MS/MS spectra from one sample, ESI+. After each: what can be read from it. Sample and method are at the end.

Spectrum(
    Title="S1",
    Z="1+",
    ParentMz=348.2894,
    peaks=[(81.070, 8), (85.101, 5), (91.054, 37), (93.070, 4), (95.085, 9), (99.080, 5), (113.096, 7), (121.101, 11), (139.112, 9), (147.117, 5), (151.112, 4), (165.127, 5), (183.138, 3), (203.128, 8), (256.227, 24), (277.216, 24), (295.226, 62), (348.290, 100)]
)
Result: Small ions: 165.127 C11H17O+, 151.112 C10H15O+, 147.117 C11H15+, 139.112 C9H15O+, 121.101 C9H13+, 113.096 C7H13O+, 99.080 C6H11O+, 95.085 C7H11+, 93.070 C7H9+, 91.054 C7H7+, 85.101 C6H13+, 81.070 C6H9+. No confident formula. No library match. RT = 487 s

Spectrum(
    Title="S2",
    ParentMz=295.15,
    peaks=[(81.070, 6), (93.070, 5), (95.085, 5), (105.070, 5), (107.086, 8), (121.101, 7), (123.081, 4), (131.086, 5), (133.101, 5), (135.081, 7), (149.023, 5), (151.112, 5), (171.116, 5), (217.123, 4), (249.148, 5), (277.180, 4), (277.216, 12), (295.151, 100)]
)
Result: Small ions: 171.116 C13H15+, 151.112 C10H15O+, 133.101 C10H13+, 131.086 C10H11+, 123.081 C8H11O+, 121.101 C9H13+, 107.086 C8H11+, 105.070 C8H9+, 95.085 C7H11+, 93.070 C7H9+, 81.070 C6H9+. No confident formula. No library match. RT = 492 s

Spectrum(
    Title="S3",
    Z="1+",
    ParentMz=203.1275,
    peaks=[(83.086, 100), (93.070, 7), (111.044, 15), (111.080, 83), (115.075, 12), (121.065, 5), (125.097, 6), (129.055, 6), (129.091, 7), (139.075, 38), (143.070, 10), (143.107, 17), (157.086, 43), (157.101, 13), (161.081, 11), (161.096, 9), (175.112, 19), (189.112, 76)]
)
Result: Small ions: 161.081 C7H13O4+, 157.086 C8H13O3+, 143.107 C8H15O2+, 143.070 C7H11O3+, 129.091 C7H13O2+, 129.055 C6H9O3+, 115.075 C6H11O2+, 111.080 C7H11O+, 83.086 C6H11+. No confident formula. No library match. RT = 493 s

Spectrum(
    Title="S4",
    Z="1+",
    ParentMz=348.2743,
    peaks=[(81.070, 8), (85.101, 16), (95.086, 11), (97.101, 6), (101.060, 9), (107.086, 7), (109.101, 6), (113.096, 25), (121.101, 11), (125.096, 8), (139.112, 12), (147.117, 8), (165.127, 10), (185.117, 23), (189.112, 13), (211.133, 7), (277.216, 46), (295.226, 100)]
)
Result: Small ions: 147.117 C11H15+, 139.112 C9H15O+, 125.096 C8H13O+, 121.101 C9H13+, 113.096 C7H13O+, 109.101 C8H13+, 107.086 C8H11+, 101.060 C5H9O2+, 97.101 C7H13+, 95.086 C7H11+, 85.101 C6H13+, 81.070 C6H9+. No confident formula. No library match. RT = 496 s

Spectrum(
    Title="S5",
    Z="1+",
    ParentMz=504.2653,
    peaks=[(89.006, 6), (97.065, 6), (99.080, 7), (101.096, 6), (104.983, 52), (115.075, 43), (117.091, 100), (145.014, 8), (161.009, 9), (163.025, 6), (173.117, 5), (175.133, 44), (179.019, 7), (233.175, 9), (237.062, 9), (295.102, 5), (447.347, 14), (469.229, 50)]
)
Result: Small ions: 173.117 C9H17O3+, 117.091 C6H13O2+, 115.075 C6H11O2+, 101.096 C6H13O+, 99.080 C6H11O+, 97.065 C6H9O+. No confident formula. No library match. RT = 498 s

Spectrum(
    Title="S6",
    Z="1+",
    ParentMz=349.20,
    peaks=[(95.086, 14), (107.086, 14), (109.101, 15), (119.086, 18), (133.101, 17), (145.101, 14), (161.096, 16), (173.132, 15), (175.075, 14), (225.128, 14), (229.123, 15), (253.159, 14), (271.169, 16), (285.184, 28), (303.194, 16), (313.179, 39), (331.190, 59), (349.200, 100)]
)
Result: Small ions: 173.132 C13H17+, 145.101 C11H13+, 133.101 C10H13+, 119.086 C9H11+, 109.101 C8H13+, 107.086 C8H11+, 95.086 C7H11+. No confident formula. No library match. RT = 503 s

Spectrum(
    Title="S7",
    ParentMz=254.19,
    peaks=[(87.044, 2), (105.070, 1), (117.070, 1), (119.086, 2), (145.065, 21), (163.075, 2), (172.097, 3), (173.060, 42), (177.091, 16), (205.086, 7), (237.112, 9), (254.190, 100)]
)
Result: Small ions: 119.086 C9H11+. No confident formula. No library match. RT = 504 s

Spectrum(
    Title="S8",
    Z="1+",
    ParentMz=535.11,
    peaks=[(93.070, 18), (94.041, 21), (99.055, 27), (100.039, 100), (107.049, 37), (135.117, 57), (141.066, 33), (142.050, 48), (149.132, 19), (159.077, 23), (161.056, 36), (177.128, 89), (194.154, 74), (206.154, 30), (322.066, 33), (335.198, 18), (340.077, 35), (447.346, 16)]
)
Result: Small ions: 159.077 C6H11N2O3+, 149.132 C11H17+, 142.050 C6H8NO3+, 141.066 C6H9N2O2+, 135.117 C10H15+, 107.049 C7H7O+, 100.039 C4H6NO2+, 99.055 C4H7N2O+, 93.070 C7H9+. No confident formula. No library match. RT = 504 s

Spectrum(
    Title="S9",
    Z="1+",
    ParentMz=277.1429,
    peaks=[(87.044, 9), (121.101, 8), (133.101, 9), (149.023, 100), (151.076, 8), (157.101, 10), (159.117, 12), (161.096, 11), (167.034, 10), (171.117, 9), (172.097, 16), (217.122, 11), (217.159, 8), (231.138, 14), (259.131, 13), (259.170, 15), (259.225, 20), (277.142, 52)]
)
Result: Small ions: 171.117 C13H15+, 159.117 C12H15+, 157.101 C12H13+, 151.076 C9H11O2+, 133.101 C10H13+, 121.101 C9H13+, 87.044 C4H7O2+. No confident formula. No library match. RT = 505 s

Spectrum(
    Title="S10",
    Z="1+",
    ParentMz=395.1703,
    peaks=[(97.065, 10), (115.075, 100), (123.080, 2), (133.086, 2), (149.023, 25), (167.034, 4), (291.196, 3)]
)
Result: Small ions: 115.075 C6H11O2+, 97.065 C6H9O+. No confident formula. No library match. RT = 505 s

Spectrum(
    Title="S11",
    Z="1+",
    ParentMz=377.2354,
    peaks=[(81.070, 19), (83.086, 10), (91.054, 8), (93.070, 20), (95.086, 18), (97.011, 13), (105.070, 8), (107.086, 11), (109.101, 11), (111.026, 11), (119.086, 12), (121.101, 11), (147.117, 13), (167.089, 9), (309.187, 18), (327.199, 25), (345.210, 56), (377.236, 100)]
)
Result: Small ions: 147.117 C11H15+, 121.101 C9H13+, 119.086 C9H11+, 109.101 C8H13+, 107.086 C8H11+, 105.070 C8H9+, 95.086 C7H11+, 93.070 C7H9+, 91.054 C7H7+, 83.086 C6H11+, 81.070 C6H9+. No confident formula. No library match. RT = 506 s

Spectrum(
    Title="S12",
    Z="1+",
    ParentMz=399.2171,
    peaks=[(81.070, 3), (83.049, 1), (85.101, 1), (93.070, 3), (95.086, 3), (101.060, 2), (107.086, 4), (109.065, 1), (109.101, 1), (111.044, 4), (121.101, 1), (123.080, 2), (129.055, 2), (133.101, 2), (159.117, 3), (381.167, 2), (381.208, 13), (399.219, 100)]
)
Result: Small ions: 159.117 C12H15+, 133.101 C10H13+, 129.055 C6H9O3+, 123.080 C8H11O+, 121.101 C9H13+, 111.044 C6H7O2+, 109.101 C8H13+, 109.065 C7H9O+, 107.086 C8H11+, 101.060 C5H9O2+, 95.086 C7H11+, 93.070 C7H9+, 85.101 C6H13+, 83.049 C5H7O+, 81.070 C6H9+. No confident formula. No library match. RT = 508 s

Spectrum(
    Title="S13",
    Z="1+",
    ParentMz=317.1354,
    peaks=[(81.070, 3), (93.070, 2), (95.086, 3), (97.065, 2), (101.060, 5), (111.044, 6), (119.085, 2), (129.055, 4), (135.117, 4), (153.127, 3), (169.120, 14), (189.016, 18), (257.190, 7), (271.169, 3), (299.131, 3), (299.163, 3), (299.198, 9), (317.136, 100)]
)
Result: Small ions: 153.127 C10H17O+, 135.117 C10H15+, 129.055 C6H9O3+, 119.085 C9H11+, 111.044 C6H7O2+, 101.060 C5H9O2+, 97.065 C6H9O+, 95.086 C7H11+, 93.070 C7H9+, 81.070 C6H9+. No confident formula. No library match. RT = 511 s

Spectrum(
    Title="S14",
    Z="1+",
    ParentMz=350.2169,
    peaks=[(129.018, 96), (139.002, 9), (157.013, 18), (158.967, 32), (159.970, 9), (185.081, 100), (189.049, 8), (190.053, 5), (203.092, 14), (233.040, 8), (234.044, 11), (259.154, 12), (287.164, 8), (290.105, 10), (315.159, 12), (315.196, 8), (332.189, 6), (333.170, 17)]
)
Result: Small ions: 129.018 C5H5O4+. No confident formula. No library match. RT = 515 s

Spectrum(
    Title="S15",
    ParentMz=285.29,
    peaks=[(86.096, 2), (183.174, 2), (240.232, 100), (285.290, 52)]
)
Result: No confident formula. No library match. RT = 516 s

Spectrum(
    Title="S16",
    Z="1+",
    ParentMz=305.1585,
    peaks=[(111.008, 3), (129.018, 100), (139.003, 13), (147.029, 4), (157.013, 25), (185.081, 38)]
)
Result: Small ions: 129.018 C5H5O4+. No confident formula. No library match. RT = 517 s

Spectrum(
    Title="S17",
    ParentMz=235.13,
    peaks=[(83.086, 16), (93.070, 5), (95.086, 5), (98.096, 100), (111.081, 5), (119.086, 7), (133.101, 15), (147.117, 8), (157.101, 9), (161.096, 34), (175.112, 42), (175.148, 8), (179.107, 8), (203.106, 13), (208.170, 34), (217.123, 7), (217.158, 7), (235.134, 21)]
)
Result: Small ions: 111.081 C7H11O+, 98.096 C6H12N+, 95.086 C7H11+, 93.070 C7H9+, 83.086 C6H11+. No confident formula. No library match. RT = 520 s

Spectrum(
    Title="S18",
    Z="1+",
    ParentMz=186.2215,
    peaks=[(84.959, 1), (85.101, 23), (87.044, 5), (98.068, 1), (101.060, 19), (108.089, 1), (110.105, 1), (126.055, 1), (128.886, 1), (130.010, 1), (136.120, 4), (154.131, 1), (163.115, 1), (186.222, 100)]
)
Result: Small ions: 85.101 C6H13+. No confident formula. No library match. RT = 523 s

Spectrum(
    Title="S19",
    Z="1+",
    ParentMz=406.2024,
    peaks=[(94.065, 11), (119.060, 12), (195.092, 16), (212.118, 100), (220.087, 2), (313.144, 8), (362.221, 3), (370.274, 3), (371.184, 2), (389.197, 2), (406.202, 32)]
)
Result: Small ions: 119.060 C7H7N2+, 94.065 C6H8N+. No confident formula. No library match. RT = 525 s

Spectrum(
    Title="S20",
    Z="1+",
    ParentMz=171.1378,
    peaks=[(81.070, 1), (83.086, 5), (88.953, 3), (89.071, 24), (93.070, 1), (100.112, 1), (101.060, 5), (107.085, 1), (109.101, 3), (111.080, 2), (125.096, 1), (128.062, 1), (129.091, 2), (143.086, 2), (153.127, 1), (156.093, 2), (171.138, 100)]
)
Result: Small ions: 129.091 C7H13O2+, 111.080 C7H11O+, 109.101 C8H13+, 101.060 C5H9O2+, 83.086 C6H11+. No confident formula. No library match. RT = 526 s

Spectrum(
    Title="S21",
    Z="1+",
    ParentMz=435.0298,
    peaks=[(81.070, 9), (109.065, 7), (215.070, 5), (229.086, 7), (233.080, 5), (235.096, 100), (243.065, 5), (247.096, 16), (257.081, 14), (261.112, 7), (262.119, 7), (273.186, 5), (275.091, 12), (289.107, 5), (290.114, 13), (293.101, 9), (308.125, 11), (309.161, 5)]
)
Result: Small ions: 109.065 C7H9O+, 81.070 C6H9+. No confident formula. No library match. RT = 528 s

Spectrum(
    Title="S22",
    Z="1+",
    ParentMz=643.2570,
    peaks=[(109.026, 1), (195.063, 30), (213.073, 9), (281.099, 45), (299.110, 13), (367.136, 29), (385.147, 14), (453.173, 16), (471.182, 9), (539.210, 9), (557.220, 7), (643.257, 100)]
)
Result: No confident formula. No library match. RT = 531 s

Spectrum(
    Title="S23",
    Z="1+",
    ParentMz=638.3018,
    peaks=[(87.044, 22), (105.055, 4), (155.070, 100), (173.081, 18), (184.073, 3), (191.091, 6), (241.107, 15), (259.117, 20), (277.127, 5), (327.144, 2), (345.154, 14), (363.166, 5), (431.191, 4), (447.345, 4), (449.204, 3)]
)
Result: Small ions: 173.081 C8H13O4+, 155.070 C8H11O3+, 87.044 C4H7O2+. No confident formula. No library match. RT = 531 s

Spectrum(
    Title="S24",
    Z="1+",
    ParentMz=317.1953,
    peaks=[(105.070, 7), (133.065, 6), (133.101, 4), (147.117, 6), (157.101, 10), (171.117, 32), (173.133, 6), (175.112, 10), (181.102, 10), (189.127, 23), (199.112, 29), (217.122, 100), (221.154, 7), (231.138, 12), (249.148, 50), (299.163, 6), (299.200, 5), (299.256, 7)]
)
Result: Small ions: 173.133 C13H17+, 171.117 C13H15+, 157.101 C12H13+, 147.117 C11H15+, 105.070 C8H9+. No confident formula. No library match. RT = 534 s

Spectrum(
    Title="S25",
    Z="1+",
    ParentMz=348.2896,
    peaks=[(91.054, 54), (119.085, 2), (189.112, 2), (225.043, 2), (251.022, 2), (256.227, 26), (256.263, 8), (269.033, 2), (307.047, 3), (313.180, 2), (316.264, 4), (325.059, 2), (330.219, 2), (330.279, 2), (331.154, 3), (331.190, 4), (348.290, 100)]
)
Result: Small ions: 91.054 C7H7+. No confident formula. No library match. RT = 534 s

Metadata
Source given for the study: environmental samples
Instrument: Q Exactive
Preparation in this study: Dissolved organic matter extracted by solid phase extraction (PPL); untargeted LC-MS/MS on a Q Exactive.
Setting: coral reef incubation experiment
Material: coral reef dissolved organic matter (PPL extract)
Extract: solid phase extraction PPL
Study: Coral reef DOM - REACTOME Hawaii 2017
Keywords: Coral, Incubation, Marine DOM
